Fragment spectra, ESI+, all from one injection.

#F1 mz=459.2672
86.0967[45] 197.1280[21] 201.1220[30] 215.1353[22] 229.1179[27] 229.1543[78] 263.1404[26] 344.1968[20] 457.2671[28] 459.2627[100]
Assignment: Likely formula C21H38N4O5S ([M+H]+, ion C21H39N4O5S+). A better scan would help confirm this. RT = 174 s.
Peaks: 86.0967 C5H12N+; 197.1280 C10H17N2O2+; 201.1220 C9H17N2O3+; 229.1179 C10H17N2O4+; 229.1543 C11H21N2O3+; 459.2627 C21H39N4O5S+ precursor

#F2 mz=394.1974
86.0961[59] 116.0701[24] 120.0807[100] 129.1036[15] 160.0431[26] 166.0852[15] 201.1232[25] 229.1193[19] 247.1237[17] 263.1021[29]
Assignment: Likely formula C19H27N3O6 ([M+H]+, ion C19H28N3O6+). RT = 174 s.
Candidates for C19H27N3O6 [M+H]+, with the chance of each: Leu-Asp-Phe, CC(C)CC(N)C(=O)NC(CC(=O)O)C(=O)NC(Cc1ccccc1)C(=O)O (0.15); Asp-Leu-Phe, CC(C)CC(NC(=O)C(N)CC(=O)O)C(=O)NC(Cc1ccccc1)C(=O)O (0.13); Phe-Asp-Leu, CC(C)CC(NC(=O)C(CC(=O)O)NC(=O)C(N)Cc1ccccc1)C(=O)O (0.06); Asp-Phe-Leu, CC(C)CC(NC(=O)C(Cc1ccccc1)NC(=O)C(N)CC(=O)O)C(=O)O (0.05); Asp-Ile-Phe, CCC(C)C(NC(=O)C(N)CC(=O)O)C(=O)NC(Cc1ccccc1)C(=O)O (0.04); none of these (0.57)
Peaks: 86.0961 C5H12N+; 116.0701 C5H10NO2+; 120.0807 C8H10N+; 129.1036 C6H13N2O+; 166.0852 C9H12NO2+; 201.1232 C9H17N2O3+; 229.1193 C10H17N2O4+; 247.1237 C17H15N2+; 263.1021 C13H15N2O4+

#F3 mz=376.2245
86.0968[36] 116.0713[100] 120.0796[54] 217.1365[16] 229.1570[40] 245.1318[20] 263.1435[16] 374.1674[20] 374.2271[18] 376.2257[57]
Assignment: Likely formula C20H29N3O4 ([M+H]+, ion C20H30N3O4+). RT = 175 s.
Candidates for C20H29N3O4 [M+H]+, with the chance of each: Ile-Phe-Pro, CCC(C)C(N)C(=O)NC(Cc1ccccc1)C(=O)N1CCCC1C(=O)O (0.20); Leu-Phe-Pro, CC(C)CC(N)C(=O)NC(Cc1ccccc1)C(=O)N1CCCC1C(=O)O (0.16); Phe-Leu-Pro, CC(C)CC(NC(=O)C(N)Cc1ccccc1)C(=O)N1CCCC1C(=O)O (0.10); Phe-Ile-Pro, CCC(C)C(NC(=O)C(N)Cc1ccccc1)C(=O)N1CCCC1C(=O)O (0.10); Phe-Pro-Ile, CCC(C)C(NC(=O)C1CCCN1C(=O)C(N)Cc1ccccc1)C(=O)O (0.05); none of these (0.39)
Peaks: 86.0968 C5H12N+; 116.0713 C5H10NO2+; 120.0796 C8H10N+; 245.1318 C19H17+; 263.1435 C19H19O+; 376.2257 C20H30N3O4+ precursor

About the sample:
Organism or sample type: Mus musculus
Mass spectrometer: maXis
Preparation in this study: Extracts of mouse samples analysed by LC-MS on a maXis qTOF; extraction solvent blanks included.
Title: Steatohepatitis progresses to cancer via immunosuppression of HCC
